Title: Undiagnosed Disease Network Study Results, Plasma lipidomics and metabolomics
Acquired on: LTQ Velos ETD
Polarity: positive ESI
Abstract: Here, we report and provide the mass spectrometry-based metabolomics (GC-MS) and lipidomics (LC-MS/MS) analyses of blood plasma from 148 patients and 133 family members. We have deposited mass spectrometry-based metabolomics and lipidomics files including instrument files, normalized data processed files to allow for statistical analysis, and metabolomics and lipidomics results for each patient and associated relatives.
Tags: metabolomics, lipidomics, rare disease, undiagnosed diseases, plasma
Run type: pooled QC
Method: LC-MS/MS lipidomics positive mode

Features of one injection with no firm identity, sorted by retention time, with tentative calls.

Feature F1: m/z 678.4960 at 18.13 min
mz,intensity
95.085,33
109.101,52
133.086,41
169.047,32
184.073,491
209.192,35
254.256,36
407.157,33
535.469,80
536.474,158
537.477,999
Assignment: Neutral losses: C2H8NO4P to 537.477. Tentative composition C36H71NO8P+. What was isolated is the M+2 isotope of that ion. (p = 0.66)

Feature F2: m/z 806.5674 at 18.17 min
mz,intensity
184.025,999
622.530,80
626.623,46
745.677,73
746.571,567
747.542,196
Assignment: Assigned ions: 626.623 C43H80NO+, 622.530 C38H73NO3P+. Tentative composition C46H81NO8P+.

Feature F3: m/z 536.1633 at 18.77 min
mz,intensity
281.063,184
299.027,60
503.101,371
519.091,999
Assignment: Likely siloxane background ion. This scan alone may not settle the call. (p = 0.93)

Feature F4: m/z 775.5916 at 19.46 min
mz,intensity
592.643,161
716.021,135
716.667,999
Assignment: Tentative composition C42H84N2O8P+. This scan alone may not settle the call. Much of the strong signal is not assigned to this ion.

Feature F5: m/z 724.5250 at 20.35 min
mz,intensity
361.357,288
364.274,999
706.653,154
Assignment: Tentative composition C41H75NO7P+. This scan alone may not settle the call. (p = 0.81)

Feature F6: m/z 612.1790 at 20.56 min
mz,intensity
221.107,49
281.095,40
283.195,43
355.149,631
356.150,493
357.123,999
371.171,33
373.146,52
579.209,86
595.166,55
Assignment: Likely siloxane background ion. This scan alone may not settle the call. (p = 0.83)

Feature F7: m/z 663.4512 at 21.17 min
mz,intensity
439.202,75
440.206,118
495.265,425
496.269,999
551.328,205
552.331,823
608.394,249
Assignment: Fragments: 551.328 C34H48O4P+, 495.265 C30H40O4P+, 439.202 C26H32O4P+. Likely Tris(2,4-di-tert-butylphenyl)phosphate, CC(C)(C)c1ccc(OP(=O)(Oc2ccc(C(C)(C)C)cc2C(C)(C)C)Oc2ccc(C(C)(C)C)cc2C(C)(C)C)c(C(C)(C)C)c1 (C42H63O4P, [M+H]+).

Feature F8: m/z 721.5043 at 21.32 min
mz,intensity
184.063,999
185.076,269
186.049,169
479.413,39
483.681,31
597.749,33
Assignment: Tentative composition C38H73O12+. This scan alone may not settle the call. Much of the strong signal is not assigned to this ion.

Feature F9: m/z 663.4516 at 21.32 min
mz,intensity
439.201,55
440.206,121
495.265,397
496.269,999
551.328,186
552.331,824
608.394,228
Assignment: Likely Tris(2,4-di-tert-butylphenyl)phosphate, CC(C)(C)c1ccc(OP(=O)(Oc2ccc(C(C)(C)C)cc2C(C)(C)C)Oc2ccc(C(C)(C)C)cc2C(C)(C)C)c(C(C)(C)C)c1 (C42H63O4P, [M+H]+).

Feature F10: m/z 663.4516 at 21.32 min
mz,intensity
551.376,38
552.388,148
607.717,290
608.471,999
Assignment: Composition C42H64O4P+; not identified further. This scan alone may not settle the call. Much of the strong signal is not assigned to this ion.

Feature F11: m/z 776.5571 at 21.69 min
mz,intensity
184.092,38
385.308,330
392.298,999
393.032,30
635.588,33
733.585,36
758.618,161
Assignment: Tentative composition C45H79NO7P+.

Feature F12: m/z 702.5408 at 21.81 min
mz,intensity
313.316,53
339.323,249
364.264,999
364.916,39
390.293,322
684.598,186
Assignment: Composition C39H77NO7P+; not identified further. Likely class: Glycerophospholipids. This scan alone may not settle the call. (p = 0.93)

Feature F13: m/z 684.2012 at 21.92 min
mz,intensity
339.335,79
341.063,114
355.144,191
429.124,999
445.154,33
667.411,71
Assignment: Likely siloxane background ion. This scan alone may not settle the call. (p = 0.93)

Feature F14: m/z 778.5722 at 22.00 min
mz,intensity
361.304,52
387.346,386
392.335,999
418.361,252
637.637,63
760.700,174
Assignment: Tentative composition C45H81NO7P+. This scan alone may not settle the call.

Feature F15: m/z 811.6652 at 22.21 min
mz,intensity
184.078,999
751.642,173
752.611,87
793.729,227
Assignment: Tentative composition C47H92N2O6P+. This scan alone may not settle the call. Much of the strong signal is not assigned to this ion.
